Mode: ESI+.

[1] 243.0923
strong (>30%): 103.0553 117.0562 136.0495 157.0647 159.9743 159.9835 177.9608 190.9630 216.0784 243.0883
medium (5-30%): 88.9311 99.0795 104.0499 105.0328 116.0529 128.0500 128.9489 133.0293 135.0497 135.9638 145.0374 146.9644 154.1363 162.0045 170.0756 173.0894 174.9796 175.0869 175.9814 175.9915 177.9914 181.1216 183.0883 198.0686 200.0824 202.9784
Best ion formula, uncertain: C12H11N4O2+. This scan alone may not settle the call. Observed at 8.7 min.

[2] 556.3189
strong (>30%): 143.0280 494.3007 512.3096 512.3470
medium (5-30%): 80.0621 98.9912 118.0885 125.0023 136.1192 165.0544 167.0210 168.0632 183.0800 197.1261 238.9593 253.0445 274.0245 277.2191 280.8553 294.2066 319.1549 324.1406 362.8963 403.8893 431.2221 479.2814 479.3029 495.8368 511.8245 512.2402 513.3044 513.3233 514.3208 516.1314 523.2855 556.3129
Neutral losses: HNCO to 513.3044. Observed at 9.6 min.

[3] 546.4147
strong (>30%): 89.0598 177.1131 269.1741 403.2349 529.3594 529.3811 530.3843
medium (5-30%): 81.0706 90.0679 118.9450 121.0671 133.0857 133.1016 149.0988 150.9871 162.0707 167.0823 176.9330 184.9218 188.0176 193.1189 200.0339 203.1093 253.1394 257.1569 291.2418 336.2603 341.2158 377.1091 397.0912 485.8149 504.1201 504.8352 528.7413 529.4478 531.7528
Neutral losses: NH3 to 529.3811. By mass alone: 89.0598 C4H9O2+, 81.0706 C6H9+. Possible markers: 89.0598 (polyethylene glycol unit). Observed at 14.6 min.

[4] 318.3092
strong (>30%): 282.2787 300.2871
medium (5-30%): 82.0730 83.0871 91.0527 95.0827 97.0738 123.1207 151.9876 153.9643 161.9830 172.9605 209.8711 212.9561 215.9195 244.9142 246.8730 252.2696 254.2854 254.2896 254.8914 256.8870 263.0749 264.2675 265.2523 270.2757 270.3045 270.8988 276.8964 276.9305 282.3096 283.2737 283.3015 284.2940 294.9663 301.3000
Neutral losses: CH2O2 + H2O to 254.2896. By mass alone: 83.0871 C6H11+. Observed at 12.6 min.

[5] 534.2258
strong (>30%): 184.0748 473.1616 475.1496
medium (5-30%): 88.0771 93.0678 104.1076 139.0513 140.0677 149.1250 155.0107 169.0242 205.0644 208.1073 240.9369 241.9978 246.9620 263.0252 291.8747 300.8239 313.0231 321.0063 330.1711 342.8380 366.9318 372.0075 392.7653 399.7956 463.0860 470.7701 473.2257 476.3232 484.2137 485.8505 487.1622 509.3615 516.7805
Neutral losses: C3H9N to 475.1496. By mass alone: 104.1076 C5H14NO+, 88.0771 C4H10NO+. Possible markers: 104.1076 (choline). Observed at 13.5 min.

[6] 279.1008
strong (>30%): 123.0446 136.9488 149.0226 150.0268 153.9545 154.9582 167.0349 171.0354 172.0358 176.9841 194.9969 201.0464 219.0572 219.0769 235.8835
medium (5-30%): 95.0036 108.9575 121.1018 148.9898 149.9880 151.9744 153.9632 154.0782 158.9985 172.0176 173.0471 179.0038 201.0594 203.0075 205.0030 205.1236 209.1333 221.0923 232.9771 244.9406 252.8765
Neutral losses: C2H4O2 to 219.0769. By mass alone: 121.1018 C9H13+. Observed at 12.3 min.

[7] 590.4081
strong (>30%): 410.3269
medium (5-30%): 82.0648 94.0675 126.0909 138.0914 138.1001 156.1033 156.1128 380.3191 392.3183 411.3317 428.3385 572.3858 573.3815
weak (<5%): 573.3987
Ranked ion formulas (unconfirmed): C29H56N3O9+ (89% of fragment height). Observed at 15.8 min.

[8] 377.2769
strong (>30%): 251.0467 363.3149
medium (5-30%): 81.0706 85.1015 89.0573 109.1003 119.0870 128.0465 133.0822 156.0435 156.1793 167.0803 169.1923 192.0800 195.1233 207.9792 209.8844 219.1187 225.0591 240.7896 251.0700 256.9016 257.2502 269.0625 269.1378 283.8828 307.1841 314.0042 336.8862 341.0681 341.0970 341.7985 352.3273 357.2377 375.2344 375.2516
By mass alone: 85.1015 C6H13+, 81.0706 C6H9+. Observed at 15.0 min.

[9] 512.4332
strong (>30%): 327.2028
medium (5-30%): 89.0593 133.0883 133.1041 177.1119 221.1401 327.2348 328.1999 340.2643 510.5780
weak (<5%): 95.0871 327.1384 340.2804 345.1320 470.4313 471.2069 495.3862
By mass alone: 89.0593 C4H9O2+. Ranked ion formulas (unconfirmed): C30H58NO5+ (51% of fragment height). Observed at 14.8 min.

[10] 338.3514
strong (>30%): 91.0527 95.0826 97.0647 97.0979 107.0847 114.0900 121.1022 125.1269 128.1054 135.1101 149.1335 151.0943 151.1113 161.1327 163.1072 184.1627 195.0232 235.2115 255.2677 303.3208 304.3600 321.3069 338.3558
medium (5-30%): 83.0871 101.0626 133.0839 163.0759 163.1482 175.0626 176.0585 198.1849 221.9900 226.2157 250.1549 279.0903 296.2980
Neutral losses: H2S to 304.3600. By mass alone: 121.1022 C9H13+, 83.0871 C6H11+. Observed at 15.7 min.

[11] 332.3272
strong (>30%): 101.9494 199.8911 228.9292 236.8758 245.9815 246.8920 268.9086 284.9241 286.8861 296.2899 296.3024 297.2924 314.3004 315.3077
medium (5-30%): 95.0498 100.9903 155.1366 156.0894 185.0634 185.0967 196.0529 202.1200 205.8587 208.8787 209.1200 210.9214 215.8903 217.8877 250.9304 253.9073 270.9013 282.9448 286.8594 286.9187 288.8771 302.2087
Neutral losses: 2 H2O to 296.3024. Observed at 12.9 min.

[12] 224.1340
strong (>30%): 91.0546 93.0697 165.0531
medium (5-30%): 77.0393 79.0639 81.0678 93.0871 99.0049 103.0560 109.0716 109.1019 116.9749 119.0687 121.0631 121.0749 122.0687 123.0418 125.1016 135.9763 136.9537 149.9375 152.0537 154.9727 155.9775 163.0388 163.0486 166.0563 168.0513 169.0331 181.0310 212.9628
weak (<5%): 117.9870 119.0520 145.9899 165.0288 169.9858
No annotation. Observed at 10.8 min.

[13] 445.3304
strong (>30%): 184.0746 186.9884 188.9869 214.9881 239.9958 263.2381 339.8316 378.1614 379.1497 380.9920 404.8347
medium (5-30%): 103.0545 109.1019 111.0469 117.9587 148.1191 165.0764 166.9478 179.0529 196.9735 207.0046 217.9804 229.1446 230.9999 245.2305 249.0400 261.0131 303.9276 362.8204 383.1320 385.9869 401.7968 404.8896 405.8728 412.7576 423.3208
By mass alone: 109.1019 C8H13+. Observed at 14.2 min.

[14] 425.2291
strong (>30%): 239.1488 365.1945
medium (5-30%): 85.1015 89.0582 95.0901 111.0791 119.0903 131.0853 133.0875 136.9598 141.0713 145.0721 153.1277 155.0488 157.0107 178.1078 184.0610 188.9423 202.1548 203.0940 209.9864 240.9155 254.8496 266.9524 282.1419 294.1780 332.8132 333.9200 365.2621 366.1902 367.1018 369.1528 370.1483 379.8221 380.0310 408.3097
By mass alone: 89.0582 C4H9O2+, 85.1015 C6H13+. Observed at 14.7 min.

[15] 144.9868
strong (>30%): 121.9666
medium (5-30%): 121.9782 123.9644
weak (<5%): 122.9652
Best ion formula, uncertain: C5H2N2NaS+. Some main peaks are unassigned, so the spectrum may be mixed. Observed at 15.3 min.

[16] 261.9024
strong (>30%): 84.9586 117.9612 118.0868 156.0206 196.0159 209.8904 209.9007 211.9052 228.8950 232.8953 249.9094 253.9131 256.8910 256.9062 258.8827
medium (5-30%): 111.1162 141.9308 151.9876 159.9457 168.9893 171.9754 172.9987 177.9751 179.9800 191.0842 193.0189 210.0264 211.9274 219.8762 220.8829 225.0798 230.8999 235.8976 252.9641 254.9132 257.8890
Unassigned. Observed at 13.9 min.
